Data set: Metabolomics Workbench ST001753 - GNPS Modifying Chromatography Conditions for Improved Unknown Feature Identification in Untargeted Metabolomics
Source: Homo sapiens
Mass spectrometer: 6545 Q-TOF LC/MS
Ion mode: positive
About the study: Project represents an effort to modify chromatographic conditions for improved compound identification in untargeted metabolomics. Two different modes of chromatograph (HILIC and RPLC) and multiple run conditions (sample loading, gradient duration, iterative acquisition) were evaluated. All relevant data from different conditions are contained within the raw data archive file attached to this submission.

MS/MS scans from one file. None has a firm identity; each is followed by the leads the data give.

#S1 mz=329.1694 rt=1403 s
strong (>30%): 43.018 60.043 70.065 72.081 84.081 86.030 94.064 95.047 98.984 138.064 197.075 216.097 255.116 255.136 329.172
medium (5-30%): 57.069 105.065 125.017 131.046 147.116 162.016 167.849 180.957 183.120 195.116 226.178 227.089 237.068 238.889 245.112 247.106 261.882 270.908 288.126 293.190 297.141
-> Low-mass fragments fit 84.081 C5H10N+, 72.081 C4H10N+, 70.065 C4H8N+, 43.018 C2H3O+. Often a marker: 84.081 (lysine or pipecolate immonium), 70.065 (proline immonium); isomers are possible. No confident formula. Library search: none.

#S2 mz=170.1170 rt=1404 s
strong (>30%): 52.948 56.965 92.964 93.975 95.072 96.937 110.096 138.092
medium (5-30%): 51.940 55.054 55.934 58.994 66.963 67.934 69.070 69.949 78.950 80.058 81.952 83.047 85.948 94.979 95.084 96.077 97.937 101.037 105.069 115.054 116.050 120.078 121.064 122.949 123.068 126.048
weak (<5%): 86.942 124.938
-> Neutral losses: CH4O to 138.092, C2H4O2 to 110.096. Low-mass fragments fit 138.092 C8H12NO+, 110.096 C7H12N+, 69.070 C5H9+. No confident formula. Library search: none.

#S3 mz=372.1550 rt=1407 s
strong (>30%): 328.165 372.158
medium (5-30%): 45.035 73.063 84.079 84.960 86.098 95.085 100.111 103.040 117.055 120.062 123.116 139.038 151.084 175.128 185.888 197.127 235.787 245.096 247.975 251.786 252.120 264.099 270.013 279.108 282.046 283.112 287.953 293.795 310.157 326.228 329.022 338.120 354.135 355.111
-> Neutral losses: CO2 to 328.165. Low-mass fragments fit 123.116 C9H15+, 117.055 C5H9O3+, 95.085 C7H11+. No confident formula. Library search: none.

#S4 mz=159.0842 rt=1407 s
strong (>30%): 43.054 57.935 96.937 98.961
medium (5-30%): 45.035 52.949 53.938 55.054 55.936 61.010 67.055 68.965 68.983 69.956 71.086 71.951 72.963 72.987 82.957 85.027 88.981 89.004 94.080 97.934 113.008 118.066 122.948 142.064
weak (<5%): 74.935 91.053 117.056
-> Low-mass fragments fit 71.086 C5H11+, 55.054 C4H7+, 43.054 C3H7+. No confident formula. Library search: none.

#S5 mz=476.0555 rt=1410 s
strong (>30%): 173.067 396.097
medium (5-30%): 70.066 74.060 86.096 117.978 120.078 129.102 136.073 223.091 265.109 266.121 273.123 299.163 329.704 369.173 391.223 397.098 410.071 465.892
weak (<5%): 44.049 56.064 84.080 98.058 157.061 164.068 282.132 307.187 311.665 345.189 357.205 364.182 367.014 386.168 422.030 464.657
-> Neutral losses: SO3 to 396.097. Low-mass fragments fit 129.102 C6H13N2O+, 86.096 C5H12N+, 74.060 C3H8NO+. Often a marker: 86.096 (leucine or isoleucine immonium); isomers are possible. No confident formula. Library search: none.

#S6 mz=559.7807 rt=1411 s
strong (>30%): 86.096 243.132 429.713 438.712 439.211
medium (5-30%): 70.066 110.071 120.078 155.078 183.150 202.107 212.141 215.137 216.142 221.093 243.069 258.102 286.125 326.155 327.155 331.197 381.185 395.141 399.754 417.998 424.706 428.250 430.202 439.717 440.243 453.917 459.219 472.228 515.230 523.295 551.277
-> Low-mass fragments fit 110.071 C5H8N3+, 86.096 C5H12N+. Often a marker: 86.096 (leucine or isoleucine immonium); isomers are possible. No confident formula. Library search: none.

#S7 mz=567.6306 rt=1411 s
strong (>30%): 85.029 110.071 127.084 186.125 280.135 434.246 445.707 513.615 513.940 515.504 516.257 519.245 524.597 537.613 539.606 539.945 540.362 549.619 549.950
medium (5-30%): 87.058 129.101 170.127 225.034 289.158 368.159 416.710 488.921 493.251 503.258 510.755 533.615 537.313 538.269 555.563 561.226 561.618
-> Neutral losses: H2O to 549.619. Low-mass fragments fit 110.071 C5H8N3+. Often a marker: 110.071 (histidine immonium); isomers are possible. No confident formula. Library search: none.

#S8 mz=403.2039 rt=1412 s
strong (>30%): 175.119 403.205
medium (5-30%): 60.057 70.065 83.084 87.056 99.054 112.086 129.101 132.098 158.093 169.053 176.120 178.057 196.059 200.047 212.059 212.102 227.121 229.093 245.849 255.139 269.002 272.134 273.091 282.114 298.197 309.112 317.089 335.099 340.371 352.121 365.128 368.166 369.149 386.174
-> Neutral losses: H2O + NH3 to 368.166. Low-mass fragments fit 70.065 C4H8N+. Often a marker: 70.065 (proline immonium); isomers are possible. No confident formula. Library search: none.

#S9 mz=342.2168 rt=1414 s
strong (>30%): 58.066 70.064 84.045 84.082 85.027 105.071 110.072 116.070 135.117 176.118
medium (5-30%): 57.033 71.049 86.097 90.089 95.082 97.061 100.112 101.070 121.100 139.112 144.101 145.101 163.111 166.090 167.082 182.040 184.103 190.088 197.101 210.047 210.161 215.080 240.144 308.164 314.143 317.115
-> Low-mass fragments fit 163.111 C11H15O+, 145.101 C11H13+, 144.101 C7H14NO2+, 139.112 C9H15O+, 135.117 C10H15+, 116.070 C5H10NO2+, 100.112 C6H14N+, 84.045 C4H6NO+, 71.049 C4H7O+. Often a marker: 84.045 (glutamate or glutamine fragment); isomers are possible. No confident formula. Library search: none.

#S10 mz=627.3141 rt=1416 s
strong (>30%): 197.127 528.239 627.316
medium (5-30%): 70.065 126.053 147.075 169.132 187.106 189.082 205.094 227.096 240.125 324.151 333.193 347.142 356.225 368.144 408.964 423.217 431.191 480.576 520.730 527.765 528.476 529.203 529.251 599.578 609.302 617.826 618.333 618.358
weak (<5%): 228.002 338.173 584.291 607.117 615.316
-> Neutral losses: H2O to 609.302. Low-mass fragments fit 70.065 C4H8N+. Often a marker: 70.065 (proline immonium); isomers are possible. No confident formula. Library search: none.

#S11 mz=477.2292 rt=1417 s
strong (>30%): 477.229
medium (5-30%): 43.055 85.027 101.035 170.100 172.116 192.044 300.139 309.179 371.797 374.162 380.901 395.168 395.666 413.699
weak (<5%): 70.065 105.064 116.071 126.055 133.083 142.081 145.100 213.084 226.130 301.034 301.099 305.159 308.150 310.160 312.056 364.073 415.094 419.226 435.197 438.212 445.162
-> Low-mass fragments fit 126.055 C6H8NO2+, 70.065 C4H8N+. Often a marker: 70.065 (proline immonium); isomers are possible. No confident formula. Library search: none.

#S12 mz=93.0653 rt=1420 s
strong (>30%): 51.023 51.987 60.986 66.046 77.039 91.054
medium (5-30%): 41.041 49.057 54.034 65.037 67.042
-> No confident formula. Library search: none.

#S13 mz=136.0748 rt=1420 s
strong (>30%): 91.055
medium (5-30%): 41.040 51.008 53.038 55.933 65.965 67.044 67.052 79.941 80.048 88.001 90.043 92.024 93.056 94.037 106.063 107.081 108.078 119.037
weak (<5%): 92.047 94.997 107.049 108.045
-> Low-mass fragments fit 92.024 C4H2N3+, 53.038 C4H5+. No confident formula. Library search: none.

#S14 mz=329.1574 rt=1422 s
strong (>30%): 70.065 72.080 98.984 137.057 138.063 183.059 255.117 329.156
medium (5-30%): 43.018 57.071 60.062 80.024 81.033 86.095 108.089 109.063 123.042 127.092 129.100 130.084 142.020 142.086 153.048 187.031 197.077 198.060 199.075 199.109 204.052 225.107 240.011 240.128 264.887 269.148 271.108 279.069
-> Low-mass fragments fit 142.086 C7H12NO2+, 81.033 C5H5O+, 80.024 C3H2N3+, 70.065 C4H8N+, 43.018 C2H3O+. Often a marker: 70.065 (proline immonium); isomers are possible. No confident formula. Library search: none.

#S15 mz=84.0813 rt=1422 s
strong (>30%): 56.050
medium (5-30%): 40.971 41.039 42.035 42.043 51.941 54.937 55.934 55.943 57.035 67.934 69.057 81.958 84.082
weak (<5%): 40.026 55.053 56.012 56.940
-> Neutral losses: C2H4 to 56.050. Low-mass fragments fit 41.039 C3H5+. No confident formula. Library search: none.

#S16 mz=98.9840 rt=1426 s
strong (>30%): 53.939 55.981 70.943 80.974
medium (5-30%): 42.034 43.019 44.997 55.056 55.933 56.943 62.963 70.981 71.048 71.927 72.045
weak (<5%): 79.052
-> Reads as inorganic or metal-containing ion.
